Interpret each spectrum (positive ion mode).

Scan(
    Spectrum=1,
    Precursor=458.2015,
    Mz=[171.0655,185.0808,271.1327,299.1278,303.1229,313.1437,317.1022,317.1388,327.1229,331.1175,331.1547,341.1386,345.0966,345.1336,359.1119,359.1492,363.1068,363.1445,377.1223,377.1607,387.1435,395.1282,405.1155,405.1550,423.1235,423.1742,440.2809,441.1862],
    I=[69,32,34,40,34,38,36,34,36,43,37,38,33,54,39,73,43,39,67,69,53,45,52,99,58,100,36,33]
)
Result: Likely formula C21H28O10 ([M+NH4]+, ion C21H32NO10+). Elutes at 4.5 min.
Peak assignments: 171.0655: C8H11O4+; 185.0808: C9H13O4+; 299.1278: C18H19O4+ loss of C3H13NO6; 313.1437: C19H21O4+ loss of C2H11NO6; 317.1388: C18H21O5+ loss of C3H11NO5; 327.1229: C19H19O5+ loss of C2H13NO5; 331.1175: C18H19O6+ loss of C3H13NO4; 331.1547: C19H23O5+ loss of C2H9NO5; 341.1386: C20H21O5+ loss of CH11NO5; 345.0966: C18H17O7+ loss of C3H15NO3; 345.1336: C19H21O6+ loss of C2H11NO4; 359.1119: C19H19O7+ loss of C2H13NO3; 359.1492: C20H23O6+ loss of CH9NO4; 363.1068: C18H19O8+ loss of C3H13NO2; 363.1445: C19H23O7+ loss of C2H9NO3; 377.1607: C20H25O7+ loss of CH7NO3; 387.1435: C21H23O7+ loss of H9NO3; 405.1550: C21H25O8+ loss of 2 H2O + NH3

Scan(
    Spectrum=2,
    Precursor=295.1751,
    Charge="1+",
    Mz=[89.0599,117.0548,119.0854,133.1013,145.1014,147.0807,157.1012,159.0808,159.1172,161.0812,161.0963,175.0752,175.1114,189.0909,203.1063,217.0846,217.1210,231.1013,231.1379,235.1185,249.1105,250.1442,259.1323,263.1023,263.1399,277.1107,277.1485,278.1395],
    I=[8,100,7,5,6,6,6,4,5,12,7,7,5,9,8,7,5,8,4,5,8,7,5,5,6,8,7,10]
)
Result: Likely formula C13H26O7 ([M+H]+, ion C13H27O7+). Elutes at 4.5 min.
Candidates for C13H26O7 [M+H]+, with the chance of each: CCOCCOCCOCCOCCOCC(=O)OC 0.14; not listed 0.86
Peak assignments: 89.0599: C4H9O2+; 117.0548: C5H9O3+ loss of C8H18O4; 119.0854: C9H11+ loss of C4H16O7; 145.1014: C11H13+ loss of C2H14O7; 147.0807: C10H11O+ loss of C3H16O6; 157.1012: C12H13+ loss of CH14O7; 159.0808: C11H11O+ loss of C2H16O6; 159.1172: C12H15+ loss of CH12O7; 161.0812: C7H13O4+ loss of C6H14O3; 161.0963: C11H13O+ loss of C2H14O6; 175.1114: C12H15O+ loss of CH12O6; 235.1185: C10H19O6+ loss of C3H8O

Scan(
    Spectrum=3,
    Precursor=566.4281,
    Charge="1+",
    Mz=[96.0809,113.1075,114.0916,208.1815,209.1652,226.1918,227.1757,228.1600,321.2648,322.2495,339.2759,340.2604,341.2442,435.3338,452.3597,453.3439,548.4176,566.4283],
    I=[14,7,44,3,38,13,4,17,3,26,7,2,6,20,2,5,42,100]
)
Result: Tentatively O=C1CCCCCNC(=O)CCCCCNC(=O)CCCCCNC(=O)CCCCCNC(=O)CCCCCN1 (C30H55N5O5, [M+H]+). Elutes at 4.7 min.
Candidates for C30H55N5O5 [M+H]+, with the chance of each: O=C1CCCCCNC(=O)CCCCCNC(=O)CCCCCNC(=O)CCCCCNC(=O)CCCCCN1 0.58; not listed 0.42
Peak assignments: 96.0809: C6H10N+; 113.1075: C6H13N2+; 114.0916: C6H12NO+; 208.1815: C12H22N3+; 209.1652: C12H21N2O+; 226.1918: C12H24N3O+; 227.1757: C12H23N2O2+; 228.1600: C12H22NO3+; 322.2495: C18H32N3O2+; 339.2759: C18H35N4O2+; 340.2604: C18H34N3O3+; 341.2442: C18H33N2O4+; 435.3338: C24H43N4O3+ loss of C6H13NO2; 452.3597: C24H46N5O3+ loss of C6H10O2; 453.3439: C24H45N4O4+ loss of C6H11NO; 548.4176: C30H54N5O4+ loss of H2O; 566.4283: C30H56N5O5+ (precursor)

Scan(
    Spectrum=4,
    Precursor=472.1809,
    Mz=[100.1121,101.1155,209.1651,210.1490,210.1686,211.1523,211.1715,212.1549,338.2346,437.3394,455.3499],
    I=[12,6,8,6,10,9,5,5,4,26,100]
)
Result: Likely formula C21H26O11 ([M+NH4]+, ion C21H30NO11+). Much of the strong signal is not assigned to this ion. Elutes at 4.5 min.

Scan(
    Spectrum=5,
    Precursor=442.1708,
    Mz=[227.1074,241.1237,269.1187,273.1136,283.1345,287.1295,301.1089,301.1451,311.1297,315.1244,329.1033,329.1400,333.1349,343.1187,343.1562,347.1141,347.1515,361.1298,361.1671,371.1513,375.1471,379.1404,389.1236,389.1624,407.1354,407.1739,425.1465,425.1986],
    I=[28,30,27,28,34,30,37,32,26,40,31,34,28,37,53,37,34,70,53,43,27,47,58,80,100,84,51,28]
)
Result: Likely formula C20H24O10 ([M+NH4]+, ion C20H28NO10+). Elutes at 4.7 min.

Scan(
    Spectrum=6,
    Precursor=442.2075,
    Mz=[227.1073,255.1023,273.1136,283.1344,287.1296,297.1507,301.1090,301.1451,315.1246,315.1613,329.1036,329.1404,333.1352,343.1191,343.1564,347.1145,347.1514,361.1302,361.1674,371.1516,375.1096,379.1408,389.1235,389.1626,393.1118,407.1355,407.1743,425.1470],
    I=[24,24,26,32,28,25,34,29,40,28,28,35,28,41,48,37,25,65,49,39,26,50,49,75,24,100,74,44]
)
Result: Ion formula C21H32NO9+; adduct and structure open. This scan alone may not settle the call. Elutes at 4.7 min.

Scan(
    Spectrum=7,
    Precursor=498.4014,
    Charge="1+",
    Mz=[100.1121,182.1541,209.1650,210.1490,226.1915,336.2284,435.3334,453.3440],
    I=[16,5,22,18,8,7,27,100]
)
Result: Tentative composition C25H56NO8+. The call may need more than this one scan. Elutes at 4.5 min.
Candidates for C25H52O8 [M+NH4]+, with the chance of each: CCCCCCCCCCCOCCOCCOCCOCCOCCOCCOCCO 0.29; not listed 0.71
Peak assignments: 182.1541: C11H20NO+; 210.1490: C12H20NO2+; 435.3334: C23H47O7+ loss of C2H9NO; 453.3440: C23H49O8+ loss of C2H7N

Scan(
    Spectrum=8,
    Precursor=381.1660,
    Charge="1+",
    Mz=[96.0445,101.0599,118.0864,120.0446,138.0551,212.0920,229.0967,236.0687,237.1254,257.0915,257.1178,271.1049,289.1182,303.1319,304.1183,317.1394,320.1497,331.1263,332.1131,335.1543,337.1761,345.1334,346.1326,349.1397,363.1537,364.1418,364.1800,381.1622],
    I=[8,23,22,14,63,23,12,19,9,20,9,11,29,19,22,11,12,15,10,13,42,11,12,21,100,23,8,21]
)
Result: Likely formula C18H24N2O7 ([M+H]+, ion C18H25N2O7+). This scan alone may not settle the call. Elutes at 4.9 min.
Peak assignments: 96.0445: C5H6NO+; 101.0599: C5H9O2+; 118.0864: C5H12NO2+; 120.0446: C7H6NO+; 138.0551: C7H8NO2+; 212.0920: C10H14NO4+ loss of C8H11NO3; 229.0967: C13H13N2O2+ loss of C5H12O5; 236.0687: C12H12O5+•; 257.1178: C16H17O3+ loss of C2H8N2O4; 271.1049: C12H17NO6+•; 289.1182: C15H17N2O4+ loss of C3H8O3; 303.1319: C13H21NO7+•; 304.1183: C16H18NO5+ loss of C2H7NO2; 320.1497: C17H22NO5+ loss of CH3NO2; 332.1131: C17H18NO6+ loss of CH7NO; 337.1761: C17H25N2O5+ loss of CO2; 349.1397: C17H21N2O6+ loss of CH4O; 381.1622: C18H25N2O7+ (precursor)

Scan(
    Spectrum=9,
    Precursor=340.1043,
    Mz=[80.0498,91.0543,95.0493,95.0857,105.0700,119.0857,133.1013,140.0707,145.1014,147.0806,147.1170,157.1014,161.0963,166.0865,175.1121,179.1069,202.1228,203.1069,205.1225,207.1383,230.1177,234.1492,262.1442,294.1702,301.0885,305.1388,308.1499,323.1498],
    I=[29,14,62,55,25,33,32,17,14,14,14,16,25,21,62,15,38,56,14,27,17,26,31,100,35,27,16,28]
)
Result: Low-mass fragments fit 166.0865 C9H12NO2+, 157.1014 C12H13+, 147.1170 C11H15+, 145.1014 C11H13+, 140.0707 C7H10NO2+, 119.0857 C9H11+, 105.0700 C8H9+, 95.0857 C7H11+, 95.0493 C6H7O+, 91.0543 C7H7+, 80.0498 C5H6N+. Elutes at 5.0 min.

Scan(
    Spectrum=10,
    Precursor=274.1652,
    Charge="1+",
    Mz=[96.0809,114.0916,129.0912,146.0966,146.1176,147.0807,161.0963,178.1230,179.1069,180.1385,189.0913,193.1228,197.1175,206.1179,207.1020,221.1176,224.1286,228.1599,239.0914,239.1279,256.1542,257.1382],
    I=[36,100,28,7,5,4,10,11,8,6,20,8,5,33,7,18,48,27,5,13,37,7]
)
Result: Tentatively 6-[(6-methoxy-6-oxohexyl)amino]-6-oxohexanoic acid, COC(=O)CCCCCNC(=O)CCCCC(=O)O (C13H23NO5, [M+H]+). Class: Fatty Acyls. Elutes at 4.8 min.
Candidates for C13H23NO5 [M+H]+, with the chance of each: 6-[(6-methoxy-6-oxohexyl)amino]-6-oxohexanoic acid, COC(=O)CCCCCNC(=O)CCCCC(=O)O 0.64; not listed 0.36
Peak assignments: 96.0809: C6H10N+ loss of C7H14O5; 114.0916: C6H12NO+ loss of C7H12O4; 129.0912: C7H13O2+ loss of C6H11NO3; 146.0966: C10H12N+ loss of C3H12O5; 146.1176: C7H16NO2+ loss of C6H8O3; 147.0807: C10H11O+ loss of C3H13NO4; 161.0963: C11H13O+ loss of C2H11NO4; 178.1230: C11H16NO+ loss of C2H8O4; 179.1069: C11H15O2+ loss of C2H9NO3; 180.1385: C11H18NO+ loss of C2H6O4; 189.0913: C12H13O2+ loss of CH11NO3; 193.1228: C12H17O2+ loss of CH7NO3; 197.1175: C11H17O3+ loss of C2H7NO2; 206.1179: C12H16NO2+ loss of CH8O3; 207.1020: C12H15O3+ loss of CH9NO2; 221.1176: C13H17O3+ loss of 2 H2O + NH3; 224.1286: C12H18NO3+ loss of CH6O2; 228.1599: C12H22NO3+ loss of CH2O2; 239.1279: C13H19O4+ loss of H2O + NH3; 256.1542: C13H22NO4+ loss of H2O; 257.1382: C13H21O5+ loss of NH3

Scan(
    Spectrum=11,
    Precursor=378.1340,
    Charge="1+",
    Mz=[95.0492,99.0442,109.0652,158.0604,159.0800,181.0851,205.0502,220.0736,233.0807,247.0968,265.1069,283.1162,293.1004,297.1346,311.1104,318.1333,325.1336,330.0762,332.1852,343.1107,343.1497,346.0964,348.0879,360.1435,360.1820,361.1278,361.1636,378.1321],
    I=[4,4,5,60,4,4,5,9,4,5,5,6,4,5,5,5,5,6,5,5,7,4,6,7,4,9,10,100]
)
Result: Likely formula C22H19NO5 ([M+H]+, ion C22H20NO5+). This scan alone may not settle the call. Elutes at 4.9 min.
Peak assignments: 95.0492: C6H7O+; 99.0442: C5H7O2+; 109.0652: C7H9O+; 158.0604: C10H8NO+; 159.0800: C11H11O+; 205.0502: C11H9O4+ loss of C11H11NO; 220.0736: C12H12O4+•; 233.0807: C13H13O4+ loss of C9H7NO; 247.0968: C14H15O4+ loss of C8H5NO; 330.0762: C20H12NO4+ loss of C2H8O; 348.0879: C20H14NO5+ loss of C2H6; 378.1321: C22H20NO5+ (precursor)

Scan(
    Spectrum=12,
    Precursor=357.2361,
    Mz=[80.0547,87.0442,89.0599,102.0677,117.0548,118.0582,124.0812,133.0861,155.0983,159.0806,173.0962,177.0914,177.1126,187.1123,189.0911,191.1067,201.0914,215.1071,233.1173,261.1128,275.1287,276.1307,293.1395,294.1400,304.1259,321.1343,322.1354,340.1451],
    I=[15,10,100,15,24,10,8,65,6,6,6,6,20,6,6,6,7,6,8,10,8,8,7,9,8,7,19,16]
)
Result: Low-mass fragments fit 117.0548 C5H9O3+, 89.0599 C4H9O2+, 87.0442 C4H7O2+. Elutes at 4.7 min.

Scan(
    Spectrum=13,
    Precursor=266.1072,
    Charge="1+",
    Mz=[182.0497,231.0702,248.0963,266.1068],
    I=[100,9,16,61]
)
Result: [M+H]+ of C11H15N5OS, probably CSc1nc(NCC=C(C)CO)c2[nH]cnc2n1. Class: Imidazopyrimidines. Elutes at 4.5 min.
Candidates for C11H15N5OS [M+H]+, with the chance of each: CSc1nc(NCC=C(C)CO)c2[nH]cnc2n1 0.80; not listed 0.20
Peak assignments: 182.0497: C6H8N5S+ from *Nc1nc(SC)nc2nc[nH]c12; 231.0702: C11H11N4S+ loss of H2O + NH3; 248.0963: C11H14N5S+ loss of H2O; 266.1068: C11H16N5OS+ (precursor)

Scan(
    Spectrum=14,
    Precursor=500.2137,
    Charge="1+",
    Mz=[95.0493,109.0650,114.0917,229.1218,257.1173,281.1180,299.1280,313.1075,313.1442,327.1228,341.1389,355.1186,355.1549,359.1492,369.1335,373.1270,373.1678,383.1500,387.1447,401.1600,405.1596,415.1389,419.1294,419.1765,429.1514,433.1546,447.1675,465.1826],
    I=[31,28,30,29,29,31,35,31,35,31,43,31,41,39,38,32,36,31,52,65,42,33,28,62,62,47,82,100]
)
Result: Ion formula C23H34NO11+; adduct and structure open. Elutes at 4.9 min.

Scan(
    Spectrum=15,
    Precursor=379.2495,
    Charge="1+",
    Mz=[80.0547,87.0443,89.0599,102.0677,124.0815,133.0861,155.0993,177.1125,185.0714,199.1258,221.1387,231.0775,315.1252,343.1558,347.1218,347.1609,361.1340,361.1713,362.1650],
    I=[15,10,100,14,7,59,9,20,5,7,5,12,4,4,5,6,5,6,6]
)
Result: Tentative composition C22H35O5+. Elutes at 4.8 min.
Peak assignments: 87.0443: C4H7O2+

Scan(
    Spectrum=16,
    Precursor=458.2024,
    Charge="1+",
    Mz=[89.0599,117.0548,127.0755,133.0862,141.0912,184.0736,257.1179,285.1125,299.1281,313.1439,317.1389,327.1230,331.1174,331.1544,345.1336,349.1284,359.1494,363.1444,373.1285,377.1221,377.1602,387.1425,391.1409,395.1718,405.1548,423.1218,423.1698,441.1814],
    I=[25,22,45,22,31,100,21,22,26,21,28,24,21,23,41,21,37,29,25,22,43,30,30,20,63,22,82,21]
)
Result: Low-mass fragments fit 141.0912 C8H13O2+, 127.0755 C7H11O2+, 117.0548 C5H9O3+, 89.0599 C4H9O2+. Elutes at 4.9 min.

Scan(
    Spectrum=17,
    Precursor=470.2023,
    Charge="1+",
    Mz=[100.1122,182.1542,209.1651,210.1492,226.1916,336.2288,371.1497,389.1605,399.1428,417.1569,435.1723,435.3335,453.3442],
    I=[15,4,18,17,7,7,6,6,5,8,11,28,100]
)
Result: Likely formula C22H28O10 ([M+NH4]+, ion C22H32NO10+). Much of the strong signal is not assigned to this ion. Elutes at 4.6 min.

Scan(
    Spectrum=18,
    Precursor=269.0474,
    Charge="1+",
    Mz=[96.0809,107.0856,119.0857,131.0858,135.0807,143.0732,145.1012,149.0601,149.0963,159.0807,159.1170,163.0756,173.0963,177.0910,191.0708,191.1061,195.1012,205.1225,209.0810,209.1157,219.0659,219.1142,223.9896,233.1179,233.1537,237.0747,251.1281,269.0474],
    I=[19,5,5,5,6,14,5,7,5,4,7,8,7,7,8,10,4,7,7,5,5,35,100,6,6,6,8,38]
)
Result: Tentative composition C12H16BrN2+. What was isolated is the M+2 isotope of that ion. Elutes at 5.0 min.

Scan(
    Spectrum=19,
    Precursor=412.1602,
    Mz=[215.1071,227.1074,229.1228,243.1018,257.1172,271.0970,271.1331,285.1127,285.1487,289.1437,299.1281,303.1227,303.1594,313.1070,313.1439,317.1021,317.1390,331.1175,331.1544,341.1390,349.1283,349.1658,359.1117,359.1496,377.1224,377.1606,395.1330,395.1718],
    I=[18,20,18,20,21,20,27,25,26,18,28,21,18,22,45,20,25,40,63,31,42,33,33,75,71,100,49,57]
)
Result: Likely formula C19H22O9 ([M+NH4]+, ion C19H26NO9+). Elutes at 4.8 min.
Peak assignments: 215.1071: C14H15O2+ loss of C5H11NO7; 227.1074: C15H15O2+ loss of C4H11NO7; 229.1228: C15H17O2+ loss of C4H9NO7; 243.1018: C15H15O3+ loss of C4H11NO6; 257.1172: C16H17O3+ loss of C3H9NO6; 271.0970: C16H15O4+ loss of C3H11NO5; 271.1331: C17H19O3+ loss of C2H7NO6; 285.1127: C17H17O4+ loss of C2H9NO5; 285.1487: C18H21O3+ loss of CH5NO6; 289.1437: C17H21O4+ loss of C2H5NO5; 299.1281: C18H19O4+ loss of CH7NO5; 303.1227: C17H19O5+ loss of C2H7NO4; 303.1594: C18H23O4+ loss of CH3NO5; 313.1070: C18H17O5+ loss of CH9NO4; 317.1021: C17H17O6+ loss of C2H9NO3; 317.1390: C18H21O5+ loss of CH5NO4; 331.1175: C18H19O6+ loss of CH7NO3; 349.1283: C18H21O7+ loss of CH5NO2; 377.1224: C19H21O8+ loss of H2O + NH3; 395.1330: C19H23O9+ loss of NH3

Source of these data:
Source given for the study: Ocean Environmental Samples
MS platform: Q Exactive
Method: Q Exactive
Study: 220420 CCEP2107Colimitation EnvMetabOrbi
Tags: Ocean
Repository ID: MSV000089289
